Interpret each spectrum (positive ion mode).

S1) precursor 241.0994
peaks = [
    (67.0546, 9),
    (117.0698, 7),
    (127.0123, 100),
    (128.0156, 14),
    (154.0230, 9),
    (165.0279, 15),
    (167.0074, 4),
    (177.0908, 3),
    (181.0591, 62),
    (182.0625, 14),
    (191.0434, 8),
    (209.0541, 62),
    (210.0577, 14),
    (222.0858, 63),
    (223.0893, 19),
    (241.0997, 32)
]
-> Fragments with one fitting formula: 117.0698 C9H9+, 67.0546 C5H7+. No formula scored well. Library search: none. Retention 152 s.

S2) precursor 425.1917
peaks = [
    (56.0500, 3),
    (70.0654, 68, "C4H8N+"),
    (72.0810, 12, "C4H10N+"),
    (84.0446, 4, "C4H6NO+"),
    (84.0809, 23, "C5H10N+"),
    (86.0966, 28, "C5H12N+"),
    (91.0545, 4, "C7H7+"),
    (102.0547, 4),
    (114.0549, 3),
    (116.0707, 47, "C5H10NO2+"),
    (120.0808, 14, "C8H10N+"),
    (130.0868, 4),
    (136.0761, 4),
    (140.0683, 38),
    (171.0803, 4),
    (198.0914, 14, "C13H12NO+"),
    (213.1236, 100, "C10H17N2O3+"),
    (214.1281, 4),
    (244.0948, 3),
    (246.1124, 7, "C14H16NO3+"),
    (263.1394, 14, "C14H19N2O3+"),
    (264.1224, 18, "C14H18NO4+"),
    (339.1344, 3),
    (341.1495, 50, "C19H21N2O4+ (CH8O4 lost)"),
    (342.1536, 5),
    (371.1625, 4),
    (383.2290, 4),
    (389.1716, 44, "C20H25N2O6+ (2 H2O lost)"),
    (390.1736, 3),
    (407.1773, 6)
]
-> C20H29N2O8+; most likely C20H28N2O8 as [M+H]+. No structure assigned. Class: Carboxylic acids and derivatives. (p = 0.86). Retention 141 s.
Structure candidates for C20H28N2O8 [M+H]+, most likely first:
O=C(CNC(Cc1ccccc1)C(=O)N1CCCC1C(=O)O)C(O)C(O)C(O)CO (in silico), p=12%
O=C(O)C1CCCN1C(=O)C(Cc1ccccc1)NCC1(O)OC(CO)C(O)C1O (in silico), p=4%
not listed, p=84%

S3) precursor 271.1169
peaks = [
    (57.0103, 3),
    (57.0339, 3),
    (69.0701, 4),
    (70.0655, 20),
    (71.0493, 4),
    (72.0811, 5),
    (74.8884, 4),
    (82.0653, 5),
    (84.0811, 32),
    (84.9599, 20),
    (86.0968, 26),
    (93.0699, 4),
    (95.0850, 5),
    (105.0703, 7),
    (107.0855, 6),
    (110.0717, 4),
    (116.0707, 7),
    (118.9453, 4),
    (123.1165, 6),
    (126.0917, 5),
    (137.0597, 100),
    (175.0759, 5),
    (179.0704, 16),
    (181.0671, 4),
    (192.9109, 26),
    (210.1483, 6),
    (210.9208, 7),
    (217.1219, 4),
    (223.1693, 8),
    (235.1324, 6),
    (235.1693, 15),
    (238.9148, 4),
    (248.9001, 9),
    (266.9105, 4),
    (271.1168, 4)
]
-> Fragments with one fitting formula: 123.1165 C9H15+, 116.0707 C5H10NO2+, 107.0855 C8H11+, 105.0703 C8H9+, 95.0850 C7H11+, 86.0968 C5H12N+, 84.0811 C5H10N+, 72.0811 C4H10N+, 70.0655 C4H8N+. No formula scored well. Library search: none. Retention 151 s.

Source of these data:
Organism or sample type: Mus musculus
MS platform: Q Exactive
Preparation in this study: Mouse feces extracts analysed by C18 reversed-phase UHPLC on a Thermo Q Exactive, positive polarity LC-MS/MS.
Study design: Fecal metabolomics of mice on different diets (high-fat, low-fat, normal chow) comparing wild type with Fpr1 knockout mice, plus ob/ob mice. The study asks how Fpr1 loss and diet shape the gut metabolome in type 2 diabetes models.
Run details: genotype: Fpr1 knockout; medium: normal chow diet; material: feces
Project: SEED - Fpr1
MassIVE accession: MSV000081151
